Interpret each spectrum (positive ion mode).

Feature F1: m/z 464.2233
strong (>30%): 380.179 221.130 [C12H17N2O2+] 269.152 [C16H19N3O+•] 132.065 [C5H10NO3+]
medium (5-30%): 381.192 446.215 [C19H32N3O9+ loss of H2O] 428.200 287.160 [C13H23N2O5+ loss of C6H11NO5] 315.157 [C14H23N2O6+ loss of C5H11NO4] 174.074 249.123 [C13H17N2O3+] 297.142 410.193 [C19H28N3O7+ loss of 3 H2O] 302.170 [C13H24N3O5+ loss of C6H10O5]
Likely formula C19H33N3O10 ([M+H]+, ion C19H34N3O10+). Observed at 133 s.
Structure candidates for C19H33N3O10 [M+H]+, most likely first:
CCC(C)C(NC(=O)CNCC(=O)C(O)C(O)C(O)CO)C(=O)N1CC(O)CC1C(=O)O (in silico) (0.05)
CC(C)CC(NC(=O)CNCC(=O)C(O)C(O)C(O)CO)C(=O)N1CC(O)CC1C(=O)O (in silico) (0.05)
other (0.90)

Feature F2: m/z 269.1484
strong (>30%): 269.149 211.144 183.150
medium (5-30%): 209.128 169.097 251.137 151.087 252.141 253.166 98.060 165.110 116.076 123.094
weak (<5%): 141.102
Losses from the precursor: H2O to 251.137, C2H4O2 to 209.128. Low-mass fragments fit 169.097 C8H13N2O2+, 151.087 C8H11N2O+, 98.060 C5H8NO+. Formula candidates: C13H21N2O4+ (score 0.46, explains 44%). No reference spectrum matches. Observed at 134 s.

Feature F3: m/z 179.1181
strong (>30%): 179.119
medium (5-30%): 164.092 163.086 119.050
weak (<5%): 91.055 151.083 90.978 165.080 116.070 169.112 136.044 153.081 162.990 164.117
Ion formula probably C10H15N2O+. This scan alone may not settle the call. Observed at 134 s.

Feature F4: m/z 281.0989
strong (>30%): 136.062 [C5H6N5+ loss of C5H7NO4] 162.041 [C6H4N5O+ loss of C4H9NO3] 281.096
medium (5-30%): 120.069 [C7H8N2+•] 224.106 265.127 201.097 207.076 279.133
weak (<5%): 139.047 263.135 137.069 229.854 262.141
Tentatively 3-hydroxy-2-(7H-purin-6-ylcarbamoylamino)butanoic acid, CC(O)C(NC(=O)Nc1ncnc2nc[nH]c12)C(=O)O (C10H12N6O4, [M+H]+). Observed at 136 s.
Structure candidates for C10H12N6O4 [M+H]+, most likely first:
3-hydroxy-2-(7H-purin-6-ylcarbamoylamino)butanoic acid, CC(O)C(NC(=O)Nc1ncnc2nc[nH]c12)C(=O)O (0.61)
other (0.39)

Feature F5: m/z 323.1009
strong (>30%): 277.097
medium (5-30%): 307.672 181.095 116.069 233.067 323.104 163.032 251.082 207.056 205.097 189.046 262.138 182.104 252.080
Ion formula probably C11H20N2O7P+. Observed at 137 s.

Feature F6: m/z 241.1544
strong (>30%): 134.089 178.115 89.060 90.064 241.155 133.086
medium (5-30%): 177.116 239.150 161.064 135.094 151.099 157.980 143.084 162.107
Low-mass fragments fit 133.086 C6H13O3+, 89.060 C4H9O2+. Formula: undetermined. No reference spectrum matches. Observed at 137 s.

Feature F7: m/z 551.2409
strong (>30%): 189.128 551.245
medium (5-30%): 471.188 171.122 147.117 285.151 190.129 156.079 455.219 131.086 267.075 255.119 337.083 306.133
Low-mass fragments fit 147.117 C11H15+, 131.086 C10H11+. Formula: undetermined. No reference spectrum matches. Observed at 138 s.

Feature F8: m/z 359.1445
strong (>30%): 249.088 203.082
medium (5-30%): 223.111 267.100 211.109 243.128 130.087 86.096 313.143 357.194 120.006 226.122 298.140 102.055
Ion formula probably C15H23N2O8+. The call may need more than this one scan. Observed at 139 s.

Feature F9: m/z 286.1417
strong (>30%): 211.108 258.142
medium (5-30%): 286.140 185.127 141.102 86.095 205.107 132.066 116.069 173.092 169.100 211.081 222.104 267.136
Low-mass fragments fit 173.092 C7H13N2O3+, 132.066 C5H10NO3+. Formula: undetermined. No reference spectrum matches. Observed at 139 s.

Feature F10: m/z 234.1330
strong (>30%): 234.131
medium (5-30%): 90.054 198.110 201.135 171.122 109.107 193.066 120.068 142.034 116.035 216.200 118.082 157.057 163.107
Low-mass fragments fit 163.107 C6H15N2O3+, 116.035 C4H6NO3+. Formula: undetermined. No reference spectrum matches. Observed at 140 s.

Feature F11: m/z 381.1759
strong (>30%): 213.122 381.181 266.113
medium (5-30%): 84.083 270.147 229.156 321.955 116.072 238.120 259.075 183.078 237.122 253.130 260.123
Ion formula probably C17H25N4O6+. This scan alone may not settle the call. Observed at 140 s.

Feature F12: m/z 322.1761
strong (>30%): 182.082 [C9H12NO3+ loss of C7H12N2O] 164.071 [C9H10NO2+ loss of C7H14N2O2]
medium (5-30%): 136.077 124.075 165.075 183.083
weak (<5%): 301.700 262.141 214.165 305.151
Likely formula C16H23N3O4 ([M+H]+, ion C16H24N3O4+). This scan alone may not settle the call. Observed at 141 s.

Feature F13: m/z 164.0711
strong (>30%): 164.071 [C9H10NO2+ (precursor)] 136.076 [C8H10NO+ loss of CO]
medium (5-30%): 86.098 149.075 137.080 91.059 140.984 147.082 120.082 122.059 128.114
weak (<5%): 120.046 110.107 136.052
Ion formula C9H10NO2+; adduct and structure open. This scan alone may not settle the call. Observed at 141 s.

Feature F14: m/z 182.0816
strong (>30%): 164.071 [C9H10NO2+ loss of H2O] 136.076 [C8H10NO+ loss of CH2O2]
medium (5-30%): 182.081 [C9H12NO3+ (precursor)] 165.072 141.958
weak (<5%): 159.968 137.079 106.048 138.093 85.041 138.993 159.088 166.075 83.060
Likely formula C9H11NO3 ([M+H]+, ion C9H12NO3+). This scan alone may not settle the call. Observed at 142 s.

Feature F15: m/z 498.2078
strong (>30%): 414.168 [C21H24N3O6+ loss of CH8O4] 303.134 [C16H19N2O4+ loss of C6H13NO6] 255.111 [C12H17NO5+•] 132.066 [C5H10NO3+] 120.080 [C8H10N+] 415.175 [C21H25N3O6+•] 444.177 [C22H26N3O7+ loss of 3 H2O] 331.128 [C17H19N2O5+ loss of C5H13NO5]
medium (5-30%): 321.145 [C16H21N2O5+ loss of C6H11NO5] 498.203 283.109 462.184 496.195 313.116 [C14H19NO7+•]
Ion formula probably C22H32N3O10+. Observed at 143 s.

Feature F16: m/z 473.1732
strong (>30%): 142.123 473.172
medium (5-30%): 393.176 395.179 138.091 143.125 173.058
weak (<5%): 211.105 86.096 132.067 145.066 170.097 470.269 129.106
Low-mass fragments fit 142.123 C8H16NO+, 138.091 C8H12NO+. Formula: undetermined. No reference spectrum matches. Observed at 143 s.

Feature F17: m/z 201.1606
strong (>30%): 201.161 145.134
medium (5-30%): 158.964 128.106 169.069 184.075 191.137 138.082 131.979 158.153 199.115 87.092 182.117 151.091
Low-mass fragments fit 145.134 C7H17N2O+, 87.092 C4H11N2+. Formula: undetermined. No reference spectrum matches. Observed at 143 s.

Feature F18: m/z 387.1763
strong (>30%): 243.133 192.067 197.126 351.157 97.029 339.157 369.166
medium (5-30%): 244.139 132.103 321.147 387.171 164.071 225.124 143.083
Losses from the precursor: H2O to 369.166, C6H10O5 to 225.124. Low-mass fragments fit 97.029 C5H5O2+. Formula: undetermined. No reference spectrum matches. Observed at 144 s.

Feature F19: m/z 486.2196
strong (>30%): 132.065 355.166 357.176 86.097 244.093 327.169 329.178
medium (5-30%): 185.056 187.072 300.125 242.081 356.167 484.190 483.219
Losses from the precursor: C5H7NO3 to 357.176. Low-mass fragments fit 132.065 C5H10NO3+, 86.097 C5H12N+. Formula: undetermined. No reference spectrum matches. Observed at 145 s.

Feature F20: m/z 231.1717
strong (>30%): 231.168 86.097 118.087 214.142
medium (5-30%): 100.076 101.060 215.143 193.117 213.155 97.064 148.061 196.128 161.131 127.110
Low-mass fragments fit 118.087 C5H12NO2+, 101.060 C5H9O2+, 86.097 C5H12N+. Formula: undetermined. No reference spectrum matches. Observed at 145 s.

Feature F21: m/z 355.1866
strong (>30%): 355.186 [C17H27N2O6+ (precursor)]
medium (5-30%): 195.113 [C10H15N2O2+ loss of C7H12O4] 255.134 [C12H19N2O4+ loss of C5H8O2] 237.125
weak (<5%): 211.109 [C10H15N2O3+ loss of C7H12O3] 137.072 [C7H9N2O+] 133.086 [C6H13O3+] 175.084 196.115 353.173 164.118 256.140 295.163 85.066
Likely formula C17H26N2O6 ([M+H]+, ion C17H27N2O6+). Observed at 147 s.
Structure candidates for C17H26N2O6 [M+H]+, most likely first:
C=CC1CC1(NC(=O)C1CC(O)CN1C(=O)OC(C)(C)C)C(=O)OC (0.31)
COC(=O)C1CCC2OC3(CCN(C(=O)OC(C)(C)C)CC3)C(=O)N21 (0.12)
other (0.57)

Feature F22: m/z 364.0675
strong (>30%): 155.039 [C5H7N4S+ (piece *Cc1csc(N=C(N)N)n1)] 364.068 [C10H18N7O2S3+ (precursor)] 189.027 [C5H9N4S2+ (piece *SCc1csc(N=C(N)N)n1)] 321.122
medium (5-30%): 164.070 259.079 [C8H15N6S2+ loss of C2H3NO2S] 321.029 182.082 138.014 251.080 113.018 [C4H5N2S+] 156.044 190.033 207.063 [C7H15N2OS2+ loss of C3H3N5OS]
[M+H]+ of C10H17N7O2S3, probably CC1N=C(CCSCc2csc(N=C(N)N)n2)NS(=O)(=O)N1. Class: Azoles. Observed at 147 s.
Structure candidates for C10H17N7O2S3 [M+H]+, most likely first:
CC1N=C(CCSCc2csc(N=C(N)N)n2)NS(=O)(=O)N1 (0.72)
other (0.28)

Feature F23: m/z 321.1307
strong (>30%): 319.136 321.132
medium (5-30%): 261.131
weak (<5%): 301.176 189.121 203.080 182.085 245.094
Ion formula probably C15H22NaO6+. This ion alone may not settle the call. Some main peaks are unassigned, so the spectrum may be mixed. Observed at 147 s.

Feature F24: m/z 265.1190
strong (>30%): 130.050 [C5H8NO3+ (piece *C(CCC(N)=O)C(=O)O)]
medium (5-30%): 120.083 147.076 [C5H11N2O3+ (piece *NC(CCC(N)=O)C(=O)O)] 136.076 [C8H10NO+ (piece *NC(=O)Cc1ccccc1)] 84.045 [C4H6NO+ loss of C9H11NO3] 91.056 265.119 [C13H17N2O4+ (precursor)] 247.103 131.053 148.078 248.110
weak (<5%): 129.065 [C5H9N2O2+ loss of C8H8O2] 151.054 [C12H7+ loss of CH10N2O4] 132.063
[M+H]+ of C13H16N2O4, probably Phenylacetylglutamine, NC(=O)CCC(NC(=O)Cc1ccccc1)C(=O)O. Class: Carboxylic acids and derivatives. This scan alone may not settle the call. Observed at 148 s.
Structure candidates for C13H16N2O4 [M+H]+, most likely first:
Phenylacetylglutamine, NC(=O)CCC(NC(=O)Cc1ccccc1)C(=O)O (0.85)
other (0.15)

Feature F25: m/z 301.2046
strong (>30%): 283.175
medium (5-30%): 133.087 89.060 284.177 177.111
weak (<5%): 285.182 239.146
Low-mass fragments fit 89.060 C4H9O2+. Formula: undetermined. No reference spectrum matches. Observed at 149 s.

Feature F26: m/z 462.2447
strong (>30%): 378.203 [C19H28N3O5+ loss of CH8O4] 188.093 [C8H14NO4+] 283.164 [C14H23N2O4+ loss of C6H13NO5] 235.145 [C13H19N2O2+] 408.217
medium (5-30%): 462.249 [C20H36N3O9+ (precursor)] 170.082 263.140 379.209 116.072 [C5H10NO2+] 444.237 265.156 [C14H21N2O3+ loss of C6H15NO6] 212.129 [C11H18NO3+] 301.174
Likely formula C20H35N3O9 ([M+H]+, ion C20H36N3O9+). Observed at 150 s.
Structure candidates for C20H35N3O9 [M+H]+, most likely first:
CC(C)CC(NC(=O)C(C)NCC(=O)C(O)C(O)C(O)CO)C(=O)N1CCCC1C(=O)O (in silico) (0.11)
CCC(C)C(NC(=O)C(C)NCC(=O)C(O)C(O)C(O)CO)C(=O)N1CCCC1C(=O)O (in silico) (0.04)
other (0.85)

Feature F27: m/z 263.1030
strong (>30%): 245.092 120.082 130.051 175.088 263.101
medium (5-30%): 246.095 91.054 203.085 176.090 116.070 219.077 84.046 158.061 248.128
Ion formula C13H15N2O4+; adduct and structure open. This scan alone may not settle the call. Observed at 150 s.

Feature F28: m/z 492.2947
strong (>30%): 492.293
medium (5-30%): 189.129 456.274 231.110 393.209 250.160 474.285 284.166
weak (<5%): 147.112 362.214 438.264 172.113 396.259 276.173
Ion formula probably C27H42NO7+. Observed at 151 s.

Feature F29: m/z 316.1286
strong (>30%): 130.065 [C9H8N+ loss of C7H10N2O4] 298.119 [C16H16N3O3+ loss of H2O] 270.126
medium (5-30%): 132.078 131.067 116.070 299.116 159.091 [C10H11N2+ loss of C6H7NO4] 253.095 188.069 153.062 201.108 137.058 [C6H7N3O+•] 146.062
Likely formula C16H17N3O4 ([M+H]+, ion C16H18N3O4+). Class: Carboxylic acids and derivatives. Observed at 153 s.
Structure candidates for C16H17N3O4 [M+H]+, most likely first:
PyroGlu-Trp, O=C1CCC(C(=O)NC(Cc2c[nH]c3ccccc23)C(=O)O)N1 (0.19)
other (0.81)

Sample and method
Sample origin: Homo sapiens
Acquired on: maXis
Study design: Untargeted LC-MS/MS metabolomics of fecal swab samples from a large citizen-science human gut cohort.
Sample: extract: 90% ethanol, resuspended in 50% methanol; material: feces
Project: AmericanGut3K dataset
